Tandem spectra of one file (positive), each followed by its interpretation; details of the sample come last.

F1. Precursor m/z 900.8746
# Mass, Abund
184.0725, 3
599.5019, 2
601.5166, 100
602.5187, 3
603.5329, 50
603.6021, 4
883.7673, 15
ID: Tentative composition C59H114NO4+. This ion alone may not settle the call. Observed at 698 s.

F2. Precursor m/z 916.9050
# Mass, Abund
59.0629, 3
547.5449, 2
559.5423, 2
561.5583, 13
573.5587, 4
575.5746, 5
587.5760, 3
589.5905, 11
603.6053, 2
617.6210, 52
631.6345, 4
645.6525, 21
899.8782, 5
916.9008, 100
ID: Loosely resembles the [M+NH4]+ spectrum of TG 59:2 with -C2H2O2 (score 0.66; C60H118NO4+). Observed at 722 s.

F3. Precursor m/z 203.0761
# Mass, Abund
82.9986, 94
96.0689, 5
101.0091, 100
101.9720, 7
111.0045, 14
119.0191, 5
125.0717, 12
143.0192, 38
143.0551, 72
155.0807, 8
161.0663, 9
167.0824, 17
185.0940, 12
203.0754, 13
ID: Precursor loses C2H4O2 to 143.0551. Observed at 1100 s.

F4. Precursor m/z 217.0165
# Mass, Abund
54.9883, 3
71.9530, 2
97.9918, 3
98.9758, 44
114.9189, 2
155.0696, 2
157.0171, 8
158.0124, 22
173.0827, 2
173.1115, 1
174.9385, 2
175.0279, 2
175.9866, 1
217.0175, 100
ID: Likely iron adduct ion: FeC10H11NO+. Observed at 1158 s.

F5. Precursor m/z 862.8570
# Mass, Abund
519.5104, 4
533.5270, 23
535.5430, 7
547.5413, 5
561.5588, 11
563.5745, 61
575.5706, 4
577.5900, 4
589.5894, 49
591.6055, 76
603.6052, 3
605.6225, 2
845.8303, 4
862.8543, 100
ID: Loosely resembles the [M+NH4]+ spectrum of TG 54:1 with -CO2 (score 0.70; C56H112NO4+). Observed at 703 s.

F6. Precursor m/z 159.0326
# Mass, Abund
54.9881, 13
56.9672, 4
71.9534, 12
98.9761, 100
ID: Likely inorganic or metal-containing ion. Observed at 1091 s.

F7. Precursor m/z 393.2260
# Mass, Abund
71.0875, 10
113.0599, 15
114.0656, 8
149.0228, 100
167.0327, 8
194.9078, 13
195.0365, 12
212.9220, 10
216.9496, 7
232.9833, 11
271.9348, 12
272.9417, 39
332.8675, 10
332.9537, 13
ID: Small ions: 114.0656 C4H8N3O+. Observed at 1200 s.

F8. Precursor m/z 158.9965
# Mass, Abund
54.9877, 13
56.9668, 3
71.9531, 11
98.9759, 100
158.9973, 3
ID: Likely inorganic or metal-containing ion. Observed at 1102 s.

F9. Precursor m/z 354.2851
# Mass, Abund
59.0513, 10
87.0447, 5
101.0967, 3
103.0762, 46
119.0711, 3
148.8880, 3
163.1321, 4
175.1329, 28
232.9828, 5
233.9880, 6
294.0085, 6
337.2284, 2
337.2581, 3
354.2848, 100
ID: Likely formula C17H36O6 ([M+NH4]+, ion C17H40NO6+). Observed at 1050 s.
Candidates for C17H36O6 [M+NH4]+, with the chance of each: CCCCOCCOCCOCOCCOCCOCCCC: 0.36; none of these: 0.64
Peak assignments: 354.2848 = C17H40NO6+ (precursor); 337.2581 = C17H37O6+; 175.1329 = C9H19O3+; 119.0711 = C5H11O3+; 103.0762 = C5H11O2+; 101.0967 = C6H13O+; 87.0447 = C4H7O2+

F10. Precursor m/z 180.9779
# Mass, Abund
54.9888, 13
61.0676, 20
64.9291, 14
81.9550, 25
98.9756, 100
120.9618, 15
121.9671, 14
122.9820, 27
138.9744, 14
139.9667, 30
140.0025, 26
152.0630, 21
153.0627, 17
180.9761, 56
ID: Likely iron adduct ion: FeC4H8NO2Na+. Observed at 824 s.

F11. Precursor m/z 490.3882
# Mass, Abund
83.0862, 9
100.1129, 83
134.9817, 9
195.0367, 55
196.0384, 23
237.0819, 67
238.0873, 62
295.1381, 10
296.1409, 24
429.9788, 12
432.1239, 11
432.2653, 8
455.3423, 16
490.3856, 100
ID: Small ions: 100.1129 C6H14N+, 83.0862 C6H11+. Observed at 886 s.

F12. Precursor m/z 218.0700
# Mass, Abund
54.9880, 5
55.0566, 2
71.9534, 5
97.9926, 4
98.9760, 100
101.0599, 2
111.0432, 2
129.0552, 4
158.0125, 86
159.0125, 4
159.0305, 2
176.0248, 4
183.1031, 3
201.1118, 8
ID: Likely calcium adduct ion: CaC7H16NO4+. Observed at 820 s.

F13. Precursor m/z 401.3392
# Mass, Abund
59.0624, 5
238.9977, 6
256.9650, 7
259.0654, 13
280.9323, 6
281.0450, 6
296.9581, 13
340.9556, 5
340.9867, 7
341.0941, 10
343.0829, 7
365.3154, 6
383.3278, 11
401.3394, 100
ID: Tentative composition C27H45O2+. Observed at 958 s.

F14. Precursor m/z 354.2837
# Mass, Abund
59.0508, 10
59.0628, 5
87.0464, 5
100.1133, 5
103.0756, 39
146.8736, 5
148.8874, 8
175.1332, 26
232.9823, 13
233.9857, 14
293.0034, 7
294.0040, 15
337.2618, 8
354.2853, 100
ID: Likely formula C17H36O6 ([M+NH4]+, ion C17H40NO6+). Observed at 1151 s.

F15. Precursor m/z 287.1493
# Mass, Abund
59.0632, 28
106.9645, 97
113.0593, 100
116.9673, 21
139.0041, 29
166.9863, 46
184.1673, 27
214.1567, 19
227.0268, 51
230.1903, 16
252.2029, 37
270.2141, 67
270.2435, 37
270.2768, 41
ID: Likely C=C(C)C(=O)OCCOCCOCCOC(=O)C(=C)C (C14H22O6, [M+H]+). Observed at 1148 s.

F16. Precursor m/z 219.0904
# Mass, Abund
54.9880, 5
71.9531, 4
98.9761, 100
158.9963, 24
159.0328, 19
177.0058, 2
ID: Likely metal adduct ion. Observed at 1105 s.

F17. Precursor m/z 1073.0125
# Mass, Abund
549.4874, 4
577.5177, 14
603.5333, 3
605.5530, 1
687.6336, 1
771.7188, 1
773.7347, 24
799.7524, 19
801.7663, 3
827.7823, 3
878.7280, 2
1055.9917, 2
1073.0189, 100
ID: The ion is C69H134NO6+. Observed at 763 s.

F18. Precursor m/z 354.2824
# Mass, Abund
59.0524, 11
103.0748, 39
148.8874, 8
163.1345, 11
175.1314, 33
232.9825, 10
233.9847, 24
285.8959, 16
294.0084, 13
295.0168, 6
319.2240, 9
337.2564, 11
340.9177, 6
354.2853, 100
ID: Tentative composition C17H40NO6+. Observed at 1179 s.

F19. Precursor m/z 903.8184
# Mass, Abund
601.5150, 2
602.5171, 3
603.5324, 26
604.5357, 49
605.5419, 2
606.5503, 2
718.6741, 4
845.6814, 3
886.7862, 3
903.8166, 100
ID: Tentative composition C57H108NO6+. The selected precursor is its M+1 isotope peak. Observed at 1037 s.

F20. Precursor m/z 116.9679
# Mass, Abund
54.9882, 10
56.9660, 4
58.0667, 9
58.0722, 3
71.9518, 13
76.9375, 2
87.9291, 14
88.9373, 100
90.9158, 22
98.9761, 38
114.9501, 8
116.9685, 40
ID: Likely inorganic or metal-containing ion. Observed at 1177 s.

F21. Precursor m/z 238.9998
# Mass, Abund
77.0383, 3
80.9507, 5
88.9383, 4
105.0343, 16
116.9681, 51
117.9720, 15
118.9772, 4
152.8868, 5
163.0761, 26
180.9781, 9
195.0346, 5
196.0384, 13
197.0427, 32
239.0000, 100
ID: Small ions: 77.0383 C6H5+. Observed at 721 s.

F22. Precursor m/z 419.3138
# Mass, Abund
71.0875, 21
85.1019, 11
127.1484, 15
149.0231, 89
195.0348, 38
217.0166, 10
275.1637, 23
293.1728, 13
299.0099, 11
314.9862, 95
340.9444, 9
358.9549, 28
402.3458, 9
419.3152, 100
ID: The ion is C26H43O4+. Observed at 964 s.

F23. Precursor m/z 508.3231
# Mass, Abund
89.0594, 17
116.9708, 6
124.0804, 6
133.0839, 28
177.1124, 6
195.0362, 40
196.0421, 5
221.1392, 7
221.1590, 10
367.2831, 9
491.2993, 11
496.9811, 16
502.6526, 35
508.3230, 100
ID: Precursor loses NH3 to 491.2993. Small ions: 89.0594 C4H9O2+. Possible markers: 89.0594 (polyethylene glycol unit). Observed at 1077 s.

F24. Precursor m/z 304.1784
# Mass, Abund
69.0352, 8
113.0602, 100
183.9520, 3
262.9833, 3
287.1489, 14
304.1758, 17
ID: Small ions: 113.0602 C6H9O2+. Tentative formulas, best first: C14H27ClN3O2+ (46% of fragment height). Observed at 885 s.

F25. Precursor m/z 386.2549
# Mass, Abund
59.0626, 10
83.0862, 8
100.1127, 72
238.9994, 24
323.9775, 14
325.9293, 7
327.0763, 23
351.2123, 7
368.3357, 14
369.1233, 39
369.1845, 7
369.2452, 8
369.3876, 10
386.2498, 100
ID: Small ions: 100.1127 C6H14N+, 83.0862 C6H11+. Observed at 939 s.

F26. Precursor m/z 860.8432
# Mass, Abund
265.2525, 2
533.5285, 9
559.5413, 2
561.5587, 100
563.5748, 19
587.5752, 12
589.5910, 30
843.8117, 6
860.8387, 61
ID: Tentative composition C56H110NO4+. Observed at 686 s.
Peak assignments: 860.8387 = C56H110NO4+ (precursor); 589.5910 = C40H77O2+; 587.5752 = C40H75O2+; 563.5748 = C38H75O2+; 561.5587 = C38H73O2+; 533.5285 = C36H69O2+

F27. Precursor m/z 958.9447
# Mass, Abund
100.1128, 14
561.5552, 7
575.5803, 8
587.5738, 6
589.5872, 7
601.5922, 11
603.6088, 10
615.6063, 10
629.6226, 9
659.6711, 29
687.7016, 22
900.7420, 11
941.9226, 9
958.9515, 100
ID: Precursor loses NH3 to 941.9226. Small ions: 100.1128 C6H14N+. Observed at 761 s.

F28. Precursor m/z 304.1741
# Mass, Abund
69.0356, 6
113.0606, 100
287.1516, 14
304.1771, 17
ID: [M+NH4]+ of C14H22O6; a weak lead is C=C(C)C(=O)OCCOCCOCCOC(=O)C(=C)C or something close to it. Observed at 698 s.
Candidates for C14H22O6 [M+NH4]+, with the chance of each: C=C(C)C(=O)OCCOCCOCCOC(=O)C(=C)C: 0.47; none of these: 0.53
Peak assignments: 304.1771 = C14H26NO6+ (precursor); 113.0606 = C6H9O2+

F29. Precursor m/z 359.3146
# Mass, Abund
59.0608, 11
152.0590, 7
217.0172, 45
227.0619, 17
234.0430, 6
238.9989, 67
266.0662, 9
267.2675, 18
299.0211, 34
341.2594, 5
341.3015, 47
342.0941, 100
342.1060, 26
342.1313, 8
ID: The ion is C21H43O4+. Observed at 695 s.

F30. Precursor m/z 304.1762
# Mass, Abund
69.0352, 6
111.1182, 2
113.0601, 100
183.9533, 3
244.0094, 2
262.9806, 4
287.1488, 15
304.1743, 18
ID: Tentative formulas, best first: C14H26NO6+ (48% of fragment height). Observed at 957 s.

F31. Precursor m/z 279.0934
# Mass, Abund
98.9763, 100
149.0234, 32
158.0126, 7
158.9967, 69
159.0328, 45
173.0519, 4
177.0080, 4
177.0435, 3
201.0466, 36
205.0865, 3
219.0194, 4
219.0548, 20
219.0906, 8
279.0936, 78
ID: The ion is C18H16OP+. Some main peaks are unassigned, so the spectrum may be mixed. Observed at 967 s.

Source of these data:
Organism: Mus musculus
Time: 36 weeks of age
Genotype: db/+ heterozygote
Treatment: high-fat diet (54% kcal lard)
Strain: BL6 (C57BL/6J)
Method: QTOF positive mode
Material: sciatic nerve
Dataset: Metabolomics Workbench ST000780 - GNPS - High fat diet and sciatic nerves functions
